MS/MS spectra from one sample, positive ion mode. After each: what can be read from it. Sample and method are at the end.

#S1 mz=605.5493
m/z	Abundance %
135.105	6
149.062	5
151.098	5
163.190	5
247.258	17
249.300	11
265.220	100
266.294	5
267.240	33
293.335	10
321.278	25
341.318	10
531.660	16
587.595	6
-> The ion is C39H73O4+. A better scan would help confirm this. Some main peaks are unassigned, so the spectrum may be mixed. tR 75.9 min.

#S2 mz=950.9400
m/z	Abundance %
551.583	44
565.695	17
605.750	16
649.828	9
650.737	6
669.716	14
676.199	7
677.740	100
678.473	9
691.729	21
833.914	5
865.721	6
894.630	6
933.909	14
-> Ion formula probably C61H122NO5+. The selected precursor is its M+2 isotope peak. tR 75.7 min.

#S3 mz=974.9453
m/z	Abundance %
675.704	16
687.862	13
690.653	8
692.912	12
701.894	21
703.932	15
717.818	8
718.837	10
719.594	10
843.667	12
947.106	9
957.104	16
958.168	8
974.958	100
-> Ion formula probably C63H124NO5+. A better scan would help confirm this. tR 75.1 min.

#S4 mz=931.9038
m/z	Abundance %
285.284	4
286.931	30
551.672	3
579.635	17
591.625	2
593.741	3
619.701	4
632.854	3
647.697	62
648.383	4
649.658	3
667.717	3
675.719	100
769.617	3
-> Ion formula probably C61H119O5+. A better scan would help confirm this. tR 76.0 min.

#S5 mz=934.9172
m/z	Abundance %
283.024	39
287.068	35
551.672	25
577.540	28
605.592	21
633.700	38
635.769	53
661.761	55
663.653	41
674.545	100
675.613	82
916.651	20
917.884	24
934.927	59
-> Ion formula probably C60H120NO5+. A better scan would help confirm this. tR 75.3 min.

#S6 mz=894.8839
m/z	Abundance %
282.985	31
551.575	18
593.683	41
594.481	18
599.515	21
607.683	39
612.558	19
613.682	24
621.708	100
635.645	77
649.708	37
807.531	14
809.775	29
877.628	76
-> Ion formula probably C57H116NO5+. A better scan would help confirm this. tR 75.9 min.

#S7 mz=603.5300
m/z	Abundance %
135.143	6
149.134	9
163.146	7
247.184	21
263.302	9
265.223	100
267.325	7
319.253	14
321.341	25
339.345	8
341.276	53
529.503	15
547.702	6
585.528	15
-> Ion formula probably C39H71O4+. A better scan would help confirm this. Some main peaks are unassigned, so the spectrum may be mixed. tR 75.7 min.

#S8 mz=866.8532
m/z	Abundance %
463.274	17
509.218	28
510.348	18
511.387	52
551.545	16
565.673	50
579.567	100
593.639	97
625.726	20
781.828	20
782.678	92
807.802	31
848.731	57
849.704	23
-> Ion formula probably C55H112NO5+. A better scan would help confirm this. tR 75.4 min.

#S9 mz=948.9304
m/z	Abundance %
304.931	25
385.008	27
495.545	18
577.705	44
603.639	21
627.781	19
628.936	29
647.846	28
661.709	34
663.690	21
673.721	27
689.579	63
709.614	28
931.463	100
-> Ion formula probably C61H122NO5+. A better scan would help confirm this. tR 75.6 min.

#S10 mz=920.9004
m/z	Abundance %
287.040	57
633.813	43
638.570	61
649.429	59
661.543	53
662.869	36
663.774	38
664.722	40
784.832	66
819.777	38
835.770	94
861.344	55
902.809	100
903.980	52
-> Ion formula probably C59H118NO5+. A better scan would help confirm this. Some main peaks are unassigned, so the spectrum may be mixed. tR 75.6 min.

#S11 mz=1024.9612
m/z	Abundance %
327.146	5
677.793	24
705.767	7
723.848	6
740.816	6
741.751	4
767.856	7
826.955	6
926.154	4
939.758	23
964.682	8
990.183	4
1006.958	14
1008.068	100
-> Ion formula probably C67H126NO5+. Some main peaks are unassigned, so the spectrum may be mixed. tR 75.5 min.

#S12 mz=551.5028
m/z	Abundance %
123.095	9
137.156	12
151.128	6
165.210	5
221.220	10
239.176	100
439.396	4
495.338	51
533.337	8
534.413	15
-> The ion is C35H67O4+. A better scan would help confirm this. tR 74.9 min.

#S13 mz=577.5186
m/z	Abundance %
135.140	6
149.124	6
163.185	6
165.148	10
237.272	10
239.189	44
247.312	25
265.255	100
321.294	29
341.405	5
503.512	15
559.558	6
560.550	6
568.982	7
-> Ion formula probably C37H69O4+. A better scan would help confirm this. tR 75.7 min.

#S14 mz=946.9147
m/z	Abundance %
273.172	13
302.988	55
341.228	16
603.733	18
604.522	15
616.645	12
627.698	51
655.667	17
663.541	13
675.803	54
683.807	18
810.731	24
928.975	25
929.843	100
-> Ion formula probably C61H120NO5+. A better scan would help confirm this. tR 75.2 min.

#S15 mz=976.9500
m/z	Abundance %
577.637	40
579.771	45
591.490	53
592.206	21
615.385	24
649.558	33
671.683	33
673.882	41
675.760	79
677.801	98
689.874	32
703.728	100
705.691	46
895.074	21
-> Ion formula probably C63H124NO5+. The selected precursor is its M+2 isotope peak. tR 75.3 min.

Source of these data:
Source: Homo sapiens
MS platform: LTQ Orbitrap Velos
Preparation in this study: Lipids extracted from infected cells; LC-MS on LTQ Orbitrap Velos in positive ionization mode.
Sample metadata: treatment: icSARS-CoV infection; strain: 2B4; time: 48 h post-infection; dose: MOI 5; material: cells; method: lipidomics, positive ionization, LTQ Orbitrap Velos
Study: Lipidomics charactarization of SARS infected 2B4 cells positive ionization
